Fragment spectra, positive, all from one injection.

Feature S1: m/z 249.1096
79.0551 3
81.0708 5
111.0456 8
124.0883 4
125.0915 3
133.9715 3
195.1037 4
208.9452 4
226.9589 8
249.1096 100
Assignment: Best ion formula, uncertain: C12H18NaO4+. This scan alone may not settle the call. Confidence 0.79. Retention 5.5 min.
Fragment ions: 249.1096 = C12H18NaO4+ precursor; 195.1037 = C11H15O3+; 111.0456 = C6H7O2+; 81.0708 = C6H9+; 79.0551 = C6H7+

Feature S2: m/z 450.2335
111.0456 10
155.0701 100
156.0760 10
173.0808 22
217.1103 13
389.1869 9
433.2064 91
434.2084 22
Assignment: Likely 1,4,7,14,17,20-hexaoxacyclohexacosane-8,13,21,26-tetrone, O=C1CCCCC(=O)OCCOCCOC(=O)CCCCC(=O)OCCOCCO1 (C20H32O10, [M+NH4]+). Likely class: Carboxylic acids and derivatives. Confidence 0.73. Retention 5.5 min.
Fragment ions: 433.2064 = C20H33O10+; 217.1103 = C13H15NO2+•; 173.0808 = C8H13O4+; 155.0701 = C8H11O3+; 111.0456 = C6H7O2+
Candidates for C20H32O10 [M+NH4]+, with the chance of each: 1,4,7,14,17,20-hexaoxacyclohexacosane-8,13,21,26-tetrone, O=C1CCCCC(=O)OCCOCCOC(=O)CCCCC(=O)OCCOCCO1: 0.73; something else: 0.27

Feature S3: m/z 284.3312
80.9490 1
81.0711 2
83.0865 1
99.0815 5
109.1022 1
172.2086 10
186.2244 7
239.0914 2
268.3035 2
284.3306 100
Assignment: Ion formula C19H42N+; adduct and structure open. This scan alone may not settle the call. Retention 5.5 min.

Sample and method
Organism or sample type: Homo sapiens
Mass spectrometer: Q Exactive
Preparation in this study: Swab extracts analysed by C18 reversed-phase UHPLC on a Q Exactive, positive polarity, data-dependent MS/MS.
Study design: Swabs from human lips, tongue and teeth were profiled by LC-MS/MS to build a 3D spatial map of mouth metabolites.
Method: C18 RP-UHPLC, Q Exactive, positive mode
Material: mouth swab
Title: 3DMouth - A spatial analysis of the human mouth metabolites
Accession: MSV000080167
